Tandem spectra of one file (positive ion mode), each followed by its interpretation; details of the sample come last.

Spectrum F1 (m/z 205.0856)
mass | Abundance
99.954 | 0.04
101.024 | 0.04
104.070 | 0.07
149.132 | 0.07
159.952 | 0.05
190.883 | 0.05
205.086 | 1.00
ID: Best ion formula, uncertain: C12H13O3+. This scan alone may not settle the call. tR 16.8 min.

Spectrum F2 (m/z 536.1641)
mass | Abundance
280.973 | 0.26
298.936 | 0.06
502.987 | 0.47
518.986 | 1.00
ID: Reads as siloxane background ion. This scan alone may not settle the call. Confidence 0.93. tR 18.4 min.

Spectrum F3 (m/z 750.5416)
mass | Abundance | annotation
361.222 | 0.27 | 
364.209 | 0.11 | 
387.277 | 0.06 | 
390.220 | 1.00 | C22H33NO3P+
609.417 | 0.04 | 
732.463 | 0.14 | 
ID: Best ion formula, uncertain: C43H77NO7P+. This scan alone may not settle the call. Confidence 0.76. tR 20.2 min.

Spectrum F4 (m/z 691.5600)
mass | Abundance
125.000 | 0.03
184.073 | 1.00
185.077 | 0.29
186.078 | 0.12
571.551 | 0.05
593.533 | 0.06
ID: Reads as inorganic or metal-containing ion. This scan alone may not settle the call. Confidence 0.71. tR 17.1 min.

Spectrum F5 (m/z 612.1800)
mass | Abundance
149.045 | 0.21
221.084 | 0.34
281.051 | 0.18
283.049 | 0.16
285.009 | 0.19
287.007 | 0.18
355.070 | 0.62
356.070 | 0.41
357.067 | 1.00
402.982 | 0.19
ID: Low-mass fragments fit 149.045 C5H9O5+. No formula scored well. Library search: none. tR 20.4 min.

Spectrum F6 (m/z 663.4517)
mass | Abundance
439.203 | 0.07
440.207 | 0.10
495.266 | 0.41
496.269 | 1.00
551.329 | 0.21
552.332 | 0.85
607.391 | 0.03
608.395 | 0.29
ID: Likely Tris(2,4-di-tert-butylphenyl)phosphate, CC(C)(C)c1ccc(OP(=O)(Oc2ccc(C(C)(C)C)cc2C(C)(C)C)Oc2ccc(C(C)(C)C)cc2C(C)(C)C)c(C(C)(C)C)c1 (C42H63O4P, [M+H]+). tR 21.0 min.

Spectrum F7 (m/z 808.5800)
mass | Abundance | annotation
146.982 | 0.61 | C2H5NaO4P+
184.073 | 0.04 | 
467.254 | 0.04 | 
603.535 | 0.33 | C39H71O4+
625.517 | 1.00 | 
749.509 | 0.68 | C41H75NaO8P+
808.583 | 0.45 | C44H84NNaO8P+ (precursor)
ID: Best ion formula, uncertain: C44H84NNaO8P+. Likely class: Glycerophospholipids. Confidence 0.64. tR 20.6 min.

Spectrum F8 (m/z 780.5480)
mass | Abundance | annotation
95.086 | 0.03 | 
146.982 | 1.00 | C2H5NaO4P+
465.237 | 0.07 | C23H39NaO6P+
575.504 | 0.50 | C37H67O4+
597.485 | 0.85 | 
640.052 | 0.02 | 
670.343 | 0.02 | 
721.478 | 0.22 | C39H71NaO8P+
780.556 | 0.08 | C42H80NNaO8P+ (precursor)
ID: C42H80NNaO8P+; most likely C42H80NO8P as [M+Na]+. No structure assigned. Likely class: Glycerophospholipids. Confidence 0.83. tR 19.0 min.

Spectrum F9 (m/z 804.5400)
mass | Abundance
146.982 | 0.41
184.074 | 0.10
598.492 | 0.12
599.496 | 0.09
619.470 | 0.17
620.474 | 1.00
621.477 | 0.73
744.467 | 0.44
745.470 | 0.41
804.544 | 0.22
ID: A weak lead: PC 36:5, C44H78NO8P, [M+Na]+. The selected precursor is its M+2 isotope peak. Confidence 0.66. tR 17.4 min.

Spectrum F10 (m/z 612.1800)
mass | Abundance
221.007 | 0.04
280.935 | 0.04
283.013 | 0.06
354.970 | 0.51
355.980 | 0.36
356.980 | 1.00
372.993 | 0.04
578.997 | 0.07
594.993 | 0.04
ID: Reads as siloxane background ion. This scan alone may not settle the call. Confidence 0.85. tR 20.4 min.

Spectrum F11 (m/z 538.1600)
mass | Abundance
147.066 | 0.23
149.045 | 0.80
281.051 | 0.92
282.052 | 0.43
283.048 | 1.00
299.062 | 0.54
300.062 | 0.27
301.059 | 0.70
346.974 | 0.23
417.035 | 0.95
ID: Low-mass fragments fit 149.045 C5H9O5+, 147.066 C6H11O4+. No formula scored well. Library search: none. tR 18.4 min.

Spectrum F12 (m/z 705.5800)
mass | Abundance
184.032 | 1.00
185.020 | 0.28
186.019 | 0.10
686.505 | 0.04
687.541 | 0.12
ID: Best ion formula, uncertain: C40H82O7P+. This scan alone may not settle the call. tR 18.2 min.

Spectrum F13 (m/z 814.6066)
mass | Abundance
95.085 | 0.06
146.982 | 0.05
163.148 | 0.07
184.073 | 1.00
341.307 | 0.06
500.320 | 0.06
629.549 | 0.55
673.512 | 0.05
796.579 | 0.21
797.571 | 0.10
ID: Low-mass fragments fit 163.148 C12H19+, 95.085 C7H11+. No formula scored well. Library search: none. tR 17.9 min.

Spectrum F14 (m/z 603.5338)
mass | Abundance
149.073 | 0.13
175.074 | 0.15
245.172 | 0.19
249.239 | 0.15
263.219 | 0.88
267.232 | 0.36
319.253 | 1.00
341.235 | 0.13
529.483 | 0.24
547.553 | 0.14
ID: Best ion formula, uncertain: C39H71O4+. tR 17.3 min.

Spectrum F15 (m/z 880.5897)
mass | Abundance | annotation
125.000 | 0.08 | C2H6O4P+
184.074 | 1.00 | C5H15NO4P+
403.904 | 0.08 | 
478.330 | 0.11 | 
524.314 | 0.15 | 
525.313 | 0.12 | 
526.327 | 0.24 | 
624.279 | 0.10 | 
761.436 | 0.14 | 
820.510 | 0.19 | C42H77O13P+•
ID: Best ion formula, uncertain: C45H87NO13P+. Confidence 0.59. tR 17.3 min.

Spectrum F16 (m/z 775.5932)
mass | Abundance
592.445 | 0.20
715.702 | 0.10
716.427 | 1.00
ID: Best ion formula, uncertain: C42H84N2O8P+. Some main peaks are unassigned, so the spectrum may be mixed. tR 19.3 min.

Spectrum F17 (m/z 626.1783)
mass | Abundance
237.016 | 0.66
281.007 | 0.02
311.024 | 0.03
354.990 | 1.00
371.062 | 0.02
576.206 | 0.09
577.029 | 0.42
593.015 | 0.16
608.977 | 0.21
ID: Reads as siloxane background ion. This scan alone may not settle the call. Confidence 0.93. tR 17.7 min.

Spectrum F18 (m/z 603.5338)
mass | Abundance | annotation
134.982 | 0.10 | 
149.023 | 0.07 | C8H5O3+
151.055 | 0.04 | C12H7+
163.035 | 0.05 | 
165.048 | 0.04 | 
247.189 | 0.24 | 
265.180 | 1.00 | C16H25O3+
321.220 | 0.19 | 
529.428 | 0.17 | 
585.397 | 0.03 | 
ID: Best ion formula, uncertain: C39H71O4+. Confidence 0.73. tR 16.8 min.

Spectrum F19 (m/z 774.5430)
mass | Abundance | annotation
184.005 | 0.03 | 
292.274 | 0.02 | 
385.245 | 0.32 | 
390.239 | 1.00 | C19H37NO5P+
633.516 | 0.05 | 
756.480 | 0.13 | 
ID: Best ion formula, uncertain: C45H77NO7P+. This scan alone may not settle the call. Confidence 0.67. tR 19.7 min.

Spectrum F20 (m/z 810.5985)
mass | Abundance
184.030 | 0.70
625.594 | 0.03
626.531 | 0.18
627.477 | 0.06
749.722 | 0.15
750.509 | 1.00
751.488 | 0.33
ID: Best ion formula, uncertain: C46H85NO8P+. Some main peaks are unassigned, so the spectrum may be mixed. tR 20.8 min.

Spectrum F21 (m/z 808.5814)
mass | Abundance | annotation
146.982 | 1.00 | C2H5NaO4P+
184.073 | 0.09 | 
465.237 | 0.07 | C23H39NaO6P+
469.269 | 0.02 | 
603.535 | 0.54 | C39H71O4+
625.517 | 0.97 | 
749.509 | 0.26 | C41H75NaO8P+
808.584 | 0.09 | C44H84NNaO8P+ (precursor)
ID: C44H84NNaO8P+; most likely C44H84NO8P as [M+Na]+. No structure assigned. Likely class: Glycerophospholipids. Confidence 0.70. tR 21.1 min.

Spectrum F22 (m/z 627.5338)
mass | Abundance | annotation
91.054 | 0.17 | C7H7+
95.085 | 0.31 | C7H11+
105.070 | 0.16 | C8H9+
109.101 | 0.17 | C8H13+
119.086 | 0.25 | C9H11+
123.117 | 0.11 | C9H15+
133.101 | 0.18 | C10H13+
203.180 | 0.21 | C15H23+
341.305 | 1.00 | C21H41O3+
627.535 | 0.44 | C41H71O4+ (precursor)
ID: Best ion formula, uncertain: C41H71O4+. tR 17.0 min.

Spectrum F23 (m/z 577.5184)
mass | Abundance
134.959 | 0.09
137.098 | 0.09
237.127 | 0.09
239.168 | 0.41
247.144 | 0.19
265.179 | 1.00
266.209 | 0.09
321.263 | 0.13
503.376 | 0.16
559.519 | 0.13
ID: Composition C37H69O4+; not identified further. This scan alone may not settle the call. tR 16.8 min.

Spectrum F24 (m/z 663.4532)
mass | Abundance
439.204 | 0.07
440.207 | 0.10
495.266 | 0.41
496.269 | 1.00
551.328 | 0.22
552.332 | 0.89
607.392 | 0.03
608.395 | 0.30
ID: Likely Tris(2,4-di-tert-butylphenyl)phosphate, CC(C)(C)c1ccc(OP(=O)(Oc2ccc(C(C)(C)C)cc2C(C)(C)C)Oc2ccc(C(C)(C)C)cc2C(C)(C)C)c(C(C)(C)C)c1 (C42H63O4P, [M+H]+). tR 21.1 min.

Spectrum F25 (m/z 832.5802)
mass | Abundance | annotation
146.982 | 0.39 | C2H5NaO4P+
341.305 | 0.07 | C21H41O3+
489.238 | 0.05 | C25H39NaO6P+
627.535 | 0.16 | 
649.517 | 1.00 | 
773.509 | 0.19 | C43H75NaO8P+
832.583 | 0.05 | C46H84NNaO8P+ (precursor)
ID: A weak lead: PC 38:4, C46H84NO8P, [M+Na]+. Confidence 0.50. tR 20.6 min.

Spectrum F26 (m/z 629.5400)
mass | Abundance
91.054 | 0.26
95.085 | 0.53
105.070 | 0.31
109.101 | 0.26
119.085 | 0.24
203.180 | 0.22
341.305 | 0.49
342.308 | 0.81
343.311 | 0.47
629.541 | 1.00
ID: Best ion formula, uncertain: C41H71O4+. Likely class: Glycerolipids. The selected precursor is its M+2 isotope peak. Confidence 0.83. tR 17.1 min.

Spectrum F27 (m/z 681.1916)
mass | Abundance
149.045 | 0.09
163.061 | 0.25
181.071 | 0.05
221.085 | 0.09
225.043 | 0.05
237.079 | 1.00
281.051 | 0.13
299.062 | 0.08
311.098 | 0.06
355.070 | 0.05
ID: Low-mass fragments fit 163.061 C6H11O5+, 149.045 C5H9O5+. No formula scored well. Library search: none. tR 18.5 min.

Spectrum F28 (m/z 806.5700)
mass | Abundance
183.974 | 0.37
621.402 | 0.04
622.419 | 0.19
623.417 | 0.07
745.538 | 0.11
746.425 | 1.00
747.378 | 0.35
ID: Best ion formula, uncertain: C46H81NO8P+. This scan alone may not settle the call. Some main peaks are unassigned, so the spectrum may be mixed. tR 17.8 min.

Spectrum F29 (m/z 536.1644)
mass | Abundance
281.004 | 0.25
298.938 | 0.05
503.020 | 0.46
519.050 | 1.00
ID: Reads as siloxane background ion. This scan alone may not settle the call. Confidence 0.93. tR 18.6 min.

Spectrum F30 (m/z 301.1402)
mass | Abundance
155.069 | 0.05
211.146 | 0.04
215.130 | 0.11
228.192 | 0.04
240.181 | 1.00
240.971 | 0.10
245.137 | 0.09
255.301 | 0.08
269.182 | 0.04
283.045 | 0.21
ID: Composition C16H22NaO4+; not identified further. This ion alone may not settle the call. tR 16.8 min.

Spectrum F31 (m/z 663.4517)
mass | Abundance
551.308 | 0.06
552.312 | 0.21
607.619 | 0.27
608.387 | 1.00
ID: Composition C42H64O4P+; not identified further. This scan alone may not settle the call. Some main peaks are unassigned, so the spectrum may be mixed. tR 21.0 min.

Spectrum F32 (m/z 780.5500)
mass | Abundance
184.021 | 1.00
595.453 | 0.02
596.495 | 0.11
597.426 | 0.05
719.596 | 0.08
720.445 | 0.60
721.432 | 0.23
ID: Best ion formula, uncertain: C44H79NO8P+. tR 17.5 min.

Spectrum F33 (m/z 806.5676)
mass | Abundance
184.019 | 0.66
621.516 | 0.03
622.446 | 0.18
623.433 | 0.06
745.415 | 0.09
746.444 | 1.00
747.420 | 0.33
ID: Composition C46H81NO8P+; not identified further. This scan alone may not settle the call. Some main peaks are unassigned, so the spectrum may be mixed. tR 17.6 min.

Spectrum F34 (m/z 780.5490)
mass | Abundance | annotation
109.101 | 0.02 | 
146.982 | 1.00 | C2H5NaO4P+
184.074 | 0.07 | 
263.237 | 0.03 | 
441.239 | 0.02 | 
465.238 | 0.06 | C23H39NaO6P+
575.504 | 0.49 | C37H67O4+
597.486 | 0.77 | 
721.478 | 0.16 | C39H71NaO8P+
780.552 | 0.04 | C42H80NNaO8P+ (precursor)
ID: C42H80NNaO8P+; most likely C42H80NO8P as [M+Na]+. No structure assigned. Likely class: Glycerophospholipids. Confidence 0.83. tR 19.1 min.

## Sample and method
Sample origin: Homo sapiens
Instrument: LTQ Velos ETD
Study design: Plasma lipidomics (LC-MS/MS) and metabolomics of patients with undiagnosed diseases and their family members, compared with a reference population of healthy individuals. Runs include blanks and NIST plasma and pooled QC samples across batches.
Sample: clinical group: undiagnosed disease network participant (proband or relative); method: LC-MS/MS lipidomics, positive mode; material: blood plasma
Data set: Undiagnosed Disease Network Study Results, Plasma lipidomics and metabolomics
